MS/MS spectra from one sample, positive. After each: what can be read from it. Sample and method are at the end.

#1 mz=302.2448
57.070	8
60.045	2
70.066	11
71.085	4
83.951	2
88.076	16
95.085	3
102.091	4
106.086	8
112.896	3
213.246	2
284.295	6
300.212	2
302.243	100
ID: Ranked ion formulas (unconfirmed): C18H33NNaO+, score 0.10. Low-mass fragments fit 102.091 C5H12NO+, 95.085 C7H11+, 71.085 C5H11+, 70.066 C4H8N+, 60.045 C2H6NO+, 57.070 C4H9+. Possible markers: 70.066 (proline immonium). It comes off at 6.5 min. CE 40.

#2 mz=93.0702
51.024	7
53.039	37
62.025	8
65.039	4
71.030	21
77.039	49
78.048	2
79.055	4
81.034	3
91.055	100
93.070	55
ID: Composition C7H9+; not identified further. It comes off at 6.5 min. CE 40.

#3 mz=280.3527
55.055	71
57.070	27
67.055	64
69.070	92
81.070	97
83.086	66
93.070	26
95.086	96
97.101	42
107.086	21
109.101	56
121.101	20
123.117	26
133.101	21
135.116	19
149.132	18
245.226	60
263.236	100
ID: Low-mass fragments fit 69.070 C5H9+, 67.055 C5H7+, 57.070 C4H9+, 55.055 C4H7+. The spectrum may be mixed. It comes off at 6.5 min. CE 40.

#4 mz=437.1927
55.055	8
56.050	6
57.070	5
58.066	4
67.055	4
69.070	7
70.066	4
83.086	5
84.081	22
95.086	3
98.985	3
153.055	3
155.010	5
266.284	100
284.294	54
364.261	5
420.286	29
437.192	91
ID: Low-mass fragments fit 84.081 C5H10N+, 69.070 C5H9+, 56.050 C3H6N+, 55.055 C4H7+. Possible markers: 84.081 (lysine or pipecolate immonium). It comes off at 6.5 min. CE 40.

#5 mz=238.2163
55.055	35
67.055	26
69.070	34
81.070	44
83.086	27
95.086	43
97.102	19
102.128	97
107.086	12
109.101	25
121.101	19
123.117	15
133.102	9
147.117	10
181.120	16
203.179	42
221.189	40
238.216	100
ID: Ion formula probably C15H28NO+. It comes off at 6.5 min. CE 40.
Assigned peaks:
55.055 C4H7+ (loss of C11H21NO)
67.055 C5H7+ (loss of C10H21NO)
69.070 C5H9+ (loss of C10H19NO)
81.070 C6H9+ (loss of C9H19NO)
83.086 C6H11+ (loss of C9H17NO)
95.086 C7H11+ (loss of C8H17NO)
97.102 C7H13+ (loss of C8H15NO)
102.128 C6H16N+ (loss of C9H12O)
107.086 C8H11+ (loss of C7H17NO)
109.101 C8H13+ (loss of C7H15NO)
121.101 C9H13+ (loss of C6H15NO)
123.117 C9H15+ (loss of C6H13NO)
203.179 C15H23+ (loss of H2O + NH3)
221.189 C15H25O+ (loss of NH3)
238.216 precursor

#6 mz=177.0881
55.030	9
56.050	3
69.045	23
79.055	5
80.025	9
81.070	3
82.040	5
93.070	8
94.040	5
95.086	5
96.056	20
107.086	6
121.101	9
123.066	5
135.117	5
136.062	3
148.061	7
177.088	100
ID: Likely formula C7H8N6 ([M+H]+, ion C7H9N6+). It comes off at 6.5 min. CE 40.
Assigned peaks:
55.030 C2H3N2+ (loss of C5H6N4)
56.050 C3H6N+ (loss of C4H3N5)
69.045 C3H5N2+ (loss of C4H4N4)
80.025 C3H2N3+ (loss of C4H7N3)
82.040 C3H4N3+ (loss of C4H5N3)
94.040 C4H4N3+ (loss of C3H5N3)
96.056 C4H6N3+ (loss of C3H3N3)
123.066 C5H7N4+ (loss of C2H2N2)
136.062 C5H6N5+ (loss of C2H3N)
148.061 C6H6N5+ (loss of CH3N)
177.088 precursor

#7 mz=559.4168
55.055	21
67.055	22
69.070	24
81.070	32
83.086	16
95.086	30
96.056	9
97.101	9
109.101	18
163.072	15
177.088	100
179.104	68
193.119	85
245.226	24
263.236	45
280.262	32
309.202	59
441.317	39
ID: Low-mass fragments fit 109.101 C8H13+, 97.101 C7H13+, 96.056 C4H6N3+, 95.086 C7H11+, 83.086 C6H11+, 81.070 C6H9+, 69.070 C5H9+, 67.055 C5H7+, 55.055 C4H7+. The spectrum may be mixed. It comes off at 6.5 min. CE 40.

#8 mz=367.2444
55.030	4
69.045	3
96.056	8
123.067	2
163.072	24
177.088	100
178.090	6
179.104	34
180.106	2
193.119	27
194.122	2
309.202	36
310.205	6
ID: Ranked ion formulas (unconfirmed): C17H31N6O3+, score 0.34. Low-mass fragments fit 96.056 C4H6N3+. It comes off at 6.5 min. CE 40.

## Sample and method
Organism: Homo sapiens
Mass spectrometer: Thermo Orbitrap Exploris 120
Sample metadata: material: whole blood; method: positive ion mode, C18; chromatography: Reversed phase; ACQUITY UPLC BEH C18 (100 x 2.1mm,1.7um)
Data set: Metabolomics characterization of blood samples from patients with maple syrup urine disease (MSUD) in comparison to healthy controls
